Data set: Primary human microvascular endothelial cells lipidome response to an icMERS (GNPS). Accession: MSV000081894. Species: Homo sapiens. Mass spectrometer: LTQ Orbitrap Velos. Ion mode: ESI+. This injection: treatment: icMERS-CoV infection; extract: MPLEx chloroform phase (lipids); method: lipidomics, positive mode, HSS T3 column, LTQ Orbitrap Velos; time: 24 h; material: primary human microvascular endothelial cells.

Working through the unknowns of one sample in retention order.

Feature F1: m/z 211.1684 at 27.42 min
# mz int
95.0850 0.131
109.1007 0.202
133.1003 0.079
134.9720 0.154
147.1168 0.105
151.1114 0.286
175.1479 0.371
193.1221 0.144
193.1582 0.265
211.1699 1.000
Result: Ion C13H23O2+, likely [M+H]+ of C13H22O2; structure open. (p = 0.89).
Peaks:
- 211.1699 precursor
- 193.1582 C13H21O+ loss of H2O
- 175.1479 C13H19+ loss of 2 H2O
- 151.1114 C10H15O+ loss of C3H8O
- 147.1168 C11H15+ loss of C2H8O2
- 133.1003 C10H13+ loss of C3H10O2
- 109.1007 C8H13+
- 95.0850 C7H11+

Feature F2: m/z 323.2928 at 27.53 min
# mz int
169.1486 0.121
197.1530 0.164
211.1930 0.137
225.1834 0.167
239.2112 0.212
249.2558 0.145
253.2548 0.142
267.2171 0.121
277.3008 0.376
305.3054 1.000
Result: Composition C21H39O2+; not identified further. A better scan would help confirm this. Some main peaks are unassigned, so the spectrum may be mixed.

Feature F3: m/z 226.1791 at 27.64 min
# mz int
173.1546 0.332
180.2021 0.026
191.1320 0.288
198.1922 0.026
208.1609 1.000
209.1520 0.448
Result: Composition C13H24NO2+; not identified further. A better scan would help confirm this.

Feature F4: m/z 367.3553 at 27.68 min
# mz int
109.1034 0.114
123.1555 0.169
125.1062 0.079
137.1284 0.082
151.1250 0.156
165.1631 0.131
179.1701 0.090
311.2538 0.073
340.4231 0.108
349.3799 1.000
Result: Best ion formula, uncertain: C24H47O2+. Some main peaks are unassigned, so the spectrum may be mixed.

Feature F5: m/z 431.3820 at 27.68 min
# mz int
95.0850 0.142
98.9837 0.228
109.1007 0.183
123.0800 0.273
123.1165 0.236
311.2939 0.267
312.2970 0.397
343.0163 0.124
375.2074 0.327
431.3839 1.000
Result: Low-mass fragments fit 123.1165 C9H15+, 123.0800 C8H11O+, 109.1007 C8H13+, 95.0850 C7H11+. No confident formula. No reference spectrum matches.

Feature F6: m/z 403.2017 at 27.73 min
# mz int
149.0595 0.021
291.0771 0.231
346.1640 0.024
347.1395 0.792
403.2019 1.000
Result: Best ion formula, uncertain: C23H32O4P+. (p = 0.67).
Peaks:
- 403.2019 precursor
- 347.1395 C19H24O4P+ loss of C4H8
- 291.0771 C15H16O4P+
Candidates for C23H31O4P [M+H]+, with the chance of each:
- Cc1cc2c(c(C(C)(C)C)c1)OP(=O)(O)Oc1c(cc(C)cc1C(C)(C)C)C2: 46%
- other: 54%

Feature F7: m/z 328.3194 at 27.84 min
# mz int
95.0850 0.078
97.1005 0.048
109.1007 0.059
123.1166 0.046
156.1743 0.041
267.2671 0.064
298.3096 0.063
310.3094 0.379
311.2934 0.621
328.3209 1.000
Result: Tentatively NAE 18:0, CCCCCCCCCCCCCCCCCC(=O)NCCO or a related isomer (C20H41NO2, [M+H]+). Likely class: Organonitrogen compounds. (p = 0.69).
Peaks:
- 328.3209 precursor
- 311.2934 C20H39O2+ loss of NH3
- 310.3094 C20H40NO+ loss of H2O
- 298.3096 C19H40NO+ loss of CH2O
- 267.2671 C18H35O+ loss of C2H7NO
- 156.1743 C10H22N+
- 123.1166 C9H15+
- 109.1007 C8H13+
- 97.1005 C7H13+
- 95.0850 C7H11+
Candidates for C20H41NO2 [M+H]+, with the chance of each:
- NAE 18:0, CCCCCCCCCCCCCCCCCC(=O)NCCO: 69%
- other: 31%

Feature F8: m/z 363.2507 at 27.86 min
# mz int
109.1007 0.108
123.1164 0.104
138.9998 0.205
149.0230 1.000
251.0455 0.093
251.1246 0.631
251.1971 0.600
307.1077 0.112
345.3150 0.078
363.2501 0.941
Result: Low-mass fragments fit 123.1164 C9H15+, 109.1007 C8H13+. No confident formula. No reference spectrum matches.

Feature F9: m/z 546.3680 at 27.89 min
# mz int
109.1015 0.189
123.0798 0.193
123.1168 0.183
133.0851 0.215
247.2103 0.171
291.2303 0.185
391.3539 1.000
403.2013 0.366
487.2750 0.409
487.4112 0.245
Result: Low-mass fragments fit 133.0851 C6H13O3+, 123.1168 C9H15+, 123.0798 C8H11O+. Possible markers: 133.0851 (polyethylene glycol unit). No confident formula. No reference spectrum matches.

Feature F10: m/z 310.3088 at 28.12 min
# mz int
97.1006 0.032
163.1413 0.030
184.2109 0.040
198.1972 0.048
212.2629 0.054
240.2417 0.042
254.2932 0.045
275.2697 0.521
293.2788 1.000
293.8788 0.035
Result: Best ion formula, uncertain: C20H40NO+.

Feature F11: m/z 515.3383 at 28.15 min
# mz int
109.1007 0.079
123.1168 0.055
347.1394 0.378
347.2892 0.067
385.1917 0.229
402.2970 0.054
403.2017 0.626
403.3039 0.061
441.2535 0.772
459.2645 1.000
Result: Low-mass fragments fit 123.1168 C9H15+, 109.1007 C8H13+. No confident formula. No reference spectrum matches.

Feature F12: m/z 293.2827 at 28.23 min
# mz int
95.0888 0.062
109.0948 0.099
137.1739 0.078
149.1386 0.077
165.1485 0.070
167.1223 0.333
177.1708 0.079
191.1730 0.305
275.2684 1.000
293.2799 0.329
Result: Best ion formula, uncertain: C20H37O+.

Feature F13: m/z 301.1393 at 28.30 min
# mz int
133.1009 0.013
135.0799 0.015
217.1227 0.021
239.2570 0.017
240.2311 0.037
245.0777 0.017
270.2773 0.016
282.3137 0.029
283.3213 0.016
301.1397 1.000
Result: Best ion formula, uncertain: C16H22NaO4+. A better scan would help confirm this.

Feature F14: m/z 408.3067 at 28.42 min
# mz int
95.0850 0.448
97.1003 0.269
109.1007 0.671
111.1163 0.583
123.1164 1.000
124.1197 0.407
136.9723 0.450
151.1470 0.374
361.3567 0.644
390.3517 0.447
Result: Low-mass fragments fit 151.1470 C11H19+, 123.1164 C9H15+, 111.1163 C8H15+, 109.1007 C8H13+, 97.1003 C7H13+, 95.0850 C7H11+. No confident formula. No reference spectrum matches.

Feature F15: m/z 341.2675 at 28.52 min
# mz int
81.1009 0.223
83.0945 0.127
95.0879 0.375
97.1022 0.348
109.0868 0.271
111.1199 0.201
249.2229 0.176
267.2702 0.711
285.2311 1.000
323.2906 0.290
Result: Composition C20H37O4+; not identified further. A better scan would help confirm this.

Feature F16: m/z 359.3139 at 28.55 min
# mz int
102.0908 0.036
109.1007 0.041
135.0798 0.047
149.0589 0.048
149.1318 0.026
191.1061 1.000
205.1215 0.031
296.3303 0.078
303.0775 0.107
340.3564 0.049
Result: Best ion formula, uncertain: C21H43O4+. A better scan would help confirm this.

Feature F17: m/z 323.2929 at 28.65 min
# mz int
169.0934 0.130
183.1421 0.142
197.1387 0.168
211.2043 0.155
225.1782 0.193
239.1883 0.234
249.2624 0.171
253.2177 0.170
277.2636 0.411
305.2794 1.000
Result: Best ion formula, uncertain: C21H39O2+. Some main peaks are unassigned, so the spectrum may be mixed.

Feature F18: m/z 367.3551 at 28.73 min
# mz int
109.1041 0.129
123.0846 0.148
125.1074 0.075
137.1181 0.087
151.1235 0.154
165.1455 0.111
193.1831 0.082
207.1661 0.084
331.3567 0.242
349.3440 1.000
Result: Tentatively the lipid FA 24:1 (C24H46O2, [M+H]+). (p = 0.68).
Peaks:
- 349.3440 C24H45O+ loss of H2O

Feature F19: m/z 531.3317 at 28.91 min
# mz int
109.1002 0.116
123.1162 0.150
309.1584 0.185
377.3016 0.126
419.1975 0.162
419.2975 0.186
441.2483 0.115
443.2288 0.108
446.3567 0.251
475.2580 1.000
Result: Low-mass fragments fit 123.1162 C9H15+. No confident formula. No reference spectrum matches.

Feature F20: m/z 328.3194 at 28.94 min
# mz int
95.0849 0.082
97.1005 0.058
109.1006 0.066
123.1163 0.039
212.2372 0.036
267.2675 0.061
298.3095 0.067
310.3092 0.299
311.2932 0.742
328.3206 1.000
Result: Likely NAE 18:0, CCCCCCCCCCCCCCCCCC(=O)NCCO or a close isomer (C20H41NO2, [M+H]+). (p = 0.70).
Peaks:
- 328.3206 precursor
- 311.2932 C20H39O2+ loss of NH3
- 310.3092 C20H40NO+ loss of H2O
- 298.3095 C19H40NO+ loss of CH2O
- 267.2675 C18H35O+ loss of C2H7NO
- 212.2372 C14H30N+
- 123.1163 C9H15+
- 109.1006 C8H13+
- 97.1005 C7H13+
- 95.0849 C7H11+
Candidates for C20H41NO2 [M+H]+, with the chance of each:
- NAE 18:0, CCCCCCCCCCCCCCCCCC(=O)NCCO: 70%
- other: 30%

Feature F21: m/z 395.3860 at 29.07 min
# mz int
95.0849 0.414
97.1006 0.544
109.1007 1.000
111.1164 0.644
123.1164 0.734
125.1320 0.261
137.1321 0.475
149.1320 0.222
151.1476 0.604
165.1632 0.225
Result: Ion C26H51O2+, likely [M+H]+ of C26H50O2; structure open. (p = 0.80).
Peaks:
- 165.1632 C12H21+
- 151.1476 C11H19+
- 149.1320 C11H17+
- 137.1321 C10H17+
- 125.1320 C9H17+
- 123.1164 C9H15+
- 111.1164 C8H15+
- 109.1007 C8H13+
- 97.1006 C7H13+
- 95.0849 C7H11+

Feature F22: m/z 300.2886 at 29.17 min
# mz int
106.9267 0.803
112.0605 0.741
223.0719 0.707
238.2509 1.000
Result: Composition C18H38NO2+; not identified further.

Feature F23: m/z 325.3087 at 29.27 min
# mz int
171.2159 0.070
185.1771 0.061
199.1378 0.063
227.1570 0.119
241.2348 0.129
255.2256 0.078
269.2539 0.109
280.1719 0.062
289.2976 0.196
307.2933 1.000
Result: Composition C21H41O2+; not identified further. A better scan would help confirm this.

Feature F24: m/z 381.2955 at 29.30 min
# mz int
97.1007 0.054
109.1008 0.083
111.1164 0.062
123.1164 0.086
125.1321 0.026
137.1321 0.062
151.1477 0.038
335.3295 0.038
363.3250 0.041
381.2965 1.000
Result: Best ion formula, uncertain: C21H42NaO4+. (p = 0.78).
Peaks:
- 381.2965 precursor
- 151.1477 C11H19+
- 137.1321 C10H17+
- 125.1321 C9H17+
- 123.1164 C9H15+
- 111.1164 C8H15+
- 109.1008 C8H13+
- 97.1007 C7H13+

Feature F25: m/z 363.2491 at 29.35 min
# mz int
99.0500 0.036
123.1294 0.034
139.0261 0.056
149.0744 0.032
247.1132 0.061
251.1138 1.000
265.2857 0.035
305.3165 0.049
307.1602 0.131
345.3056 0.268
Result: Composition C20H36NaO4+; not identified further. A better scan would help confirm this.

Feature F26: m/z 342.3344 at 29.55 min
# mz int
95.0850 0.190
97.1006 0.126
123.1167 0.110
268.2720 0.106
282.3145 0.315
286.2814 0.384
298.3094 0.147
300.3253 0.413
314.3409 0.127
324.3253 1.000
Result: Best ion formula, uncertain: C21H44NO2+. (p = 0.51).
Peaks:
- 324.3253 C21H42NO+ loss of H2O
- 314.3409 C20H44NO+ loss of CO
- 300.3253 C19H42NO+ loss of C2H2O
- 298.3094 C19H40NO+ loss of C2H4O
- 282.3145 C19H40N+ loss of C2H4O2
- 123.1167 C9H15+
- 97.1006 C7H13+
- 95.0850 C7H11+

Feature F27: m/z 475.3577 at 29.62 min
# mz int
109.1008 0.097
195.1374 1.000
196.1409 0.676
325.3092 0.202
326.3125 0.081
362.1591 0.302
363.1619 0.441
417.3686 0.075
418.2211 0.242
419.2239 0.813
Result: Low-mass fragments fit 109.1008 C8H13+. No confident formula. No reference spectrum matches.

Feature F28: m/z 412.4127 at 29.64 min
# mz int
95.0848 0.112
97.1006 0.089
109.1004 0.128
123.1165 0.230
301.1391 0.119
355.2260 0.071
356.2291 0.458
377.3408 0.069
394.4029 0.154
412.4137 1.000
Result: Best ion formula, uncertain: C26H54NO2+. A better scan would help confirm this. (p = 0.74).
Peaks:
- 412.4137 precursor
- 394.4029 C26H52NO+ loss of H2O
- 123.1165 C9H15+
- 109.1004 C8H13+
- 97.1006 C7H13+
- 95.0848 C7H11+

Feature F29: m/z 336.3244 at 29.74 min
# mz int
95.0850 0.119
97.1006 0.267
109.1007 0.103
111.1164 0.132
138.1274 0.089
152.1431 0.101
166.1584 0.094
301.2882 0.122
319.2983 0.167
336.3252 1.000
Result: Tentatively the lipid FA 22:2 amide (C22H41NO, [M+H]+). (p = 0.71).
Peaks:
- 336.3252 precursor
- 319.2983 C22H39O+ loss of NH3
- 301.2882 C22H37+ loss of H2O + NH3
- 166.1584 C11H20N+
- 152.1431 C10H18N+
- 138.1274 C9H16N+
- 111.1164 C8H15+
- 109.1007 C8H13+
- 97.1006 C7H13+
- 95.0850 C7H11+

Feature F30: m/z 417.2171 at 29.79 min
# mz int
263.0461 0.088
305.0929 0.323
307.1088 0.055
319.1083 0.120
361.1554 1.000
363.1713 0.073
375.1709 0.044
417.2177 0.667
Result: Losses from the precursor: C4H8 to 361.1554. Tentative formulas, best first: C24H34O4P+ (93% of fragment height). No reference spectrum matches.

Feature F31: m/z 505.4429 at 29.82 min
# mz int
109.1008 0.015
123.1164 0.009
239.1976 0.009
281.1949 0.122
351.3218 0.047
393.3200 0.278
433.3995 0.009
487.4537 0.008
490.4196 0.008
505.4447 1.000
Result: Low-mass fragments fit 109.1008 C8H13+. Tentative formulas, best first: C29H61O6+ (74% of fragment height). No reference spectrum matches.

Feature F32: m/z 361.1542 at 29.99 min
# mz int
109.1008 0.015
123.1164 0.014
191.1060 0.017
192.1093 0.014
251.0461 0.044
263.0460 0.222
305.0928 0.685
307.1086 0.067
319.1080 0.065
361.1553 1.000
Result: Tentatively nadifloxacin, CC1CCc2c(N3CCC(O)CC3)c(F)cc3c(=O)c(C(=O)O)cn1c23 or a related isomer (C19H21FN2O4, [M+H]+). A better scan would help confirm this. (p = 0.62).
Peaks:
- 361.1553 precursor
- 319.1080 C16H16FN2O4+ loss of C3H6
- 307.1086 C15H16FN2O4+ loss of C4H6
- 305.0928 C15H14FN2O4+ loss of C4H8
- 263.0460 C12H8FN2O4+ loss of C7H14
- 251.0461 C11H8FN2O4+
Candidates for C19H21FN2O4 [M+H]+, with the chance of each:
- nadifloxacin, CC1CCc2c(N3CCC(O)CC3)c(F)cc3c(=O)c(C(=O)O)cn1c23: 36%
- other: 64%

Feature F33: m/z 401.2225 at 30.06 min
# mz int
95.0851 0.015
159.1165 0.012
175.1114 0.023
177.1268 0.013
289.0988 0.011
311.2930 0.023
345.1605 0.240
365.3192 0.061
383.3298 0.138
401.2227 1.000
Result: Losses from the precursor: C4H8 to 345.1605. Low-mass fragments fit 95.0851 C7H11+. No confident formula. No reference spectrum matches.

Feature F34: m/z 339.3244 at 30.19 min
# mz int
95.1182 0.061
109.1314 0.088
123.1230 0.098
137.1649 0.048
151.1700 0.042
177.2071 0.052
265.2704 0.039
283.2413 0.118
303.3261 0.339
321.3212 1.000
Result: Best ion formula, uncertain: C22H43O2+.
